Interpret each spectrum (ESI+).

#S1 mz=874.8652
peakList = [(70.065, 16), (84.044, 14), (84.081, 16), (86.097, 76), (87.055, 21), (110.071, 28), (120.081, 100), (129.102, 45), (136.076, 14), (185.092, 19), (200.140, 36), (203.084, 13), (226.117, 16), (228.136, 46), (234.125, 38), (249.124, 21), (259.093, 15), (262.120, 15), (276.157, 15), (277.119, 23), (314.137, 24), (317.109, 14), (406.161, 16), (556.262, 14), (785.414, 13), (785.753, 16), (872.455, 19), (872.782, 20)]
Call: Low-mass fragments fit 136.076 C8H10NO+, 120.081 C8H10N+, 110.071 C5H8N3+, 87.055 C3H7N2O+, 86.097 C5H12N+, 84.081 C5H10N+, 84.044 C4H6NO+, 70.065 C4H8N+. No formula scored well. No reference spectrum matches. Eluted at 4.8 min.

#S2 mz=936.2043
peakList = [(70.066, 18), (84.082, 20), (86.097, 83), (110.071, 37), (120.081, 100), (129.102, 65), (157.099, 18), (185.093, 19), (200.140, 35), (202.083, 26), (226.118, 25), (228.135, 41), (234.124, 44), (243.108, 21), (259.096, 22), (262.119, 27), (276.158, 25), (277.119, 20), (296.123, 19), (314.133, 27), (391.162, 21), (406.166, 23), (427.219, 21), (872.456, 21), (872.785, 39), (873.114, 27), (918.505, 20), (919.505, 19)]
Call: Low-mass fragments fit 120.081 C8H10N+, 110.071 C5H8N3+, 86.097 C5H12N+. No formula scored well. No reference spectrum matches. Eluted at 4.8 min.

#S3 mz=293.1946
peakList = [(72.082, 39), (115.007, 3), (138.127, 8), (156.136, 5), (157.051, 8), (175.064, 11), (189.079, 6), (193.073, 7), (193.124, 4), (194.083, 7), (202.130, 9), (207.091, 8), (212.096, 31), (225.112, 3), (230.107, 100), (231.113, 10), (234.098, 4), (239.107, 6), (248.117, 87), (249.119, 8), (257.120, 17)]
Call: Low-mass fragments fit 138.127 C9H16N+, 72.082 C4H10N+. No formula scored well. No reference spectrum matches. Eluted at 3.7 min.

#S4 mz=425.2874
peakList = [(173.082, 5, "C8H13O4+"), (215.090, 42, "C8H16NaO5+"), (216.094, 8), (217.104, 16, "C8H18NaO5+"), (331.209, 5, "C15H32NaO6+ (C7H10 lost)"), (425.288, 100, "C22H42NaO6+ (precursor)")]
Call: C22H42NaO6+; most likely C22H42O6 as [M+Na]+. No structure assigned. Eluted at 5.8 min.

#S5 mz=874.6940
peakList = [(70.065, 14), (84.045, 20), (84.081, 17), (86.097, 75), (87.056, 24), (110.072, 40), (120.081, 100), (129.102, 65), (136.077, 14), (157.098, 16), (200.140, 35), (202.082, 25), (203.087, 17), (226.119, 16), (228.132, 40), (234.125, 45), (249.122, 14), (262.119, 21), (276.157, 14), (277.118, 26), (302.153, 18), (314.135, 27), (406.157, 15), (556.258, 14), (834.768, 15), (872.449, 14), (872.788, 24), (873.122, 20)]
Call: Best ion formula, uncertain: C56H92NO6+. Eluted at 4.8 min.

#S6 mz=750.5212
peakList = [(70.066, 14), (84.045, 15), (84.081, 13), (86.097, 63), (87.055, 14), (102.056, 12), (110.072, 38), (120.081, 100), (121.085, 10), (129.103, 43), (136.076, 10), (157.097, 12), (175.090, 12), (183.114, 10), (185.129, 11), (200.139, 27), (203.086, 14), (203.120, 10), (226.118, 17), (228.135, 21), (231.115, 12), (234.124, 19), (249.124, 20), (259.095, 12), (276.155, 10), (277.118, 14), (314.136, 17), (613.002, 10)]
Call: Low-mass fragments fit 129.103 C6H13N2O+, 120.081 C8H10N+, 110.072 C5H8N3+, 102.056 C4H8NO2+, 87.055 C3H7N2O+, 86.097 C5H12N+, 84.081 C5H10N+, 84.045 C4H6NO+, 70.066 C4H8N+. No formula scored well. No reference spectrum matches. Eluted at 4.8 min.

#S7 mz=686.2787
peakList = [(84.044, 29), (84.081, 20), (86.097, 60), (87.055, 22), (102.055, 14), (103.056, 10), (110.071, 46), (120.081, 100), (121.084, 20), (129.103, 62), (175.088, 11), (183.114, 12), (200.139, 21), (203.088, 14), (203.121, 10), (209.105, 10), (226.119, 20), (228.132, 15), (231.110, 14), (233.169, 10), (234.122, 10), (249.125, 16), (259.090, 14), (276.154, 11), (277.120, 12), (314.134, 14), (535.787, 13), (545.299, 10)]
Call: Low-mass fragments fit 129.103 C6H13N2O+, 120.081 C8H10N+, 110.071 C5H8N3+, 102.055 C4H8NO2+, 86.097 C5H12N+, 84.081 C5H10N+, 84.044 C4H6NO+. No formula scored well. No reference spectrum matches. Eluted at 4.8 min.

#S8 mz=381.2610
peakList = [(171.063, 36, "C6H12NaO4+"), (173.078, 13, "C6H14NaO4+"), (213.036, 11), (264.261, 3), (335.145, 5), (381.262, 100, "C20H38NaO5+ (precursor)")]
Call: Best ion formula, uncertain: C20H38NaO5+. Eluted at 5.8 min.

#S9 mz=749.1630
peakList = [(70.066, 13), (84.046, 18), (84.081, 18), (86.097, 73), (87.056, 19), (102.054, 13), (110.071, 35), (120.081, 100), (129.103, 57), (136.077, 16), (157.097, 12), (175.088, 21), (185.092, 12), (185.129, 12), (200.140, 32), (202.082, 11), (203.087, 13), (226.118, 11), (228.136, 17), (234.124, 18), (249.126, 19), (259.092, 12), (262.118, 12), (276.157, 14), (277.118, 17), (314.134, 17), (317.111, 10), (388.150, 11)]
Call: Low-mass fragments fit 136.077 C8H10NO+, 129.103 C6H13N2O+, 120.081 C8H10N+, 110.071 C5H8N3+, 87.056 C3H7N2O+, 86.097 C5H12N+, 84.081 C5H10N+, 70.066 C4H8N+. No formula scored well. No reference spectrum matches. Eluted at 4.8 min.

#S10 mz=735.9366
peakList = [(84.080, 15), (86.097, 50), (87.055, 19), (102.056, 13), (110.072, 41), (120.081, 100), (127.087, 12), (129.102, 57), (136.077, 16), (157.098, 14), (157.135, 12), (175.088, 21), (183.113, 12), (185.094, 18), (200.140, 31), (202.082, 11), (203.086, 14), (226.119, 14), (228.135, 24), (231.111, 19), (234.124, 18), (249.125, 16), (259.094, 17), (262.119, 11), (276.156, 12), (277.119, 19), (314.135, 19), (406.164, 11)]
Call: Low-mass fragments fit 157.135 C8H17N2O+, 157.098 C7H13N2O2+, 127.087 C6H11N2O+, 120.081 C8H10N+, 102.056 C4H8NO2+, 87.055 C3H7N2O+, 86.097 C5H12N+, 84.080 C5H10N+. No formula scored well. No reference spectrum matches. Eluted at 4.8 min.

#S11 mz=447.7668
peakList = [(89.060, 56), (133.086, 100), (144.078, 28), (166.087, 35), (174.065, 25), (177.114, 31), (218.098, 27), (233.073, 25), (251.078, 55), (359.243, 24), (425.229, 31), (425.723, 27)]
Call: Low-mass fragments fit 166.087 C9H12NO2+, 89.060 C4H9O2+. No formula scored well. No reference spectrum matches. Eluted at 3.8 min.

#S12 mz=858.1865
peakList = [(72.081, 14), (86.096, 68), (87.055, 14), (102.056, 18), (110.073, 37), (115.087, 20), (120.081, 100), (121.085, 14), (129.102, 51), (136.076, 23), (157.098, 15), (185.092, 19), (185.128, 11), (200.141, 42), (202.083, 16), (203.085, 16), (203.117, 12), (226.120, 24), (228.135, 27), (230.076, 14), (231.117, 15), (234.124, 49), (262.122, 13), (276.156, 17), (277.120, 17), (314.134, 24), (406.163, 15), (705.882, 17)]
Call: Low-mass fragments fit 136.076 C8H10NO+, 120.081 C8H10N+, 115.087 C5H11N2O+, 87.055 C3H7N2O+, 86.096 C5H12N+, 72.081 C4H10N+. No formula scored well. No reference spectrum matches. Eluted at 4.9 min.

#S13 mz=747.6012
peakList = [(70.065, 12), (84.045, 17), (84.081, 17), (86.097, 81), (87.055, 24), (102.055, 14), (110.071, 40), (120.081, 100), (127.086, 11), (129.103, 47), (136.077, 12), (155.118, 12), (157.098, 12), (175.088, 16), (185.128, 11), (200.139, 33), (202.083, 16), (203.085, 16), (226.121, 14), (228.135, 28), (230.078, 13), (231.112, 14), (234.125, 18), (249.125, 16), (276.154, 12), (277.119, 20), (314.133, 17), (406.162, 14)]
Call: Low-mass fragments fit 155.118 C8H15N2O+, 129.103 C6H13N2O+, 120.081 C8H10N+, 110.071 C5H8N3+, 102.055 C4H8NO2+, 87.055 C3H7N2O+, 86.097 C5H12N+, 84.081 C5H10N+, 84.045 C4H6NO+, 70.065 C4H8N+. No formula scored well. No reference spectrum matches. Eluted at 4.8 min.

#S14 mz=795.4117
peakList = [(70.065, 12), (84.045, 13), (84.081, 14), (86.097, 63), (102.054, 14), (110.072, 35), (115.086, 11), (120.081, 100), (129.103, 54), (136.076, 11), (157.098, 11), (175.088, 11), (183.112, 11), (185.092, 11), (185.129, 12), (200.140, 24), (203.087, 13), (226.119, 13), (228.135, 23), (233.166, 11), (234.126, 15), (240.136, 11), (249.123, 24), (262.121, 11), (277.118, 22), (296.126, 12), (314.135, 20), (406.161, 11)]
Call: Low-mass fragments fit 129.103 C6H13N2O+, 120.081 C8H10N+, 115.086 C5H11N2O+, 110.072 C5H8N3+, 102.054 C4H8NO2+, 86.097 C5H12N+, 84.081 C5H10N+, 84.045 C4H6NO+, 70.065 C4H8N+. No formula scored well. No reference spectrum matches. Eluted at 4.8 min.

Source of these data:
Organism or sample type: Mus musculus
Instrument: impact
Preparation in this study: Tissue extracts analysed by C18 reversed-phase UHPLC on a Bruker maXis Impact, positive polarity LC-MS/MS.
Material: vagina
Method: C18 RP-UHPLC positive maXis Impact
Treatment: Candida colonization
Accession: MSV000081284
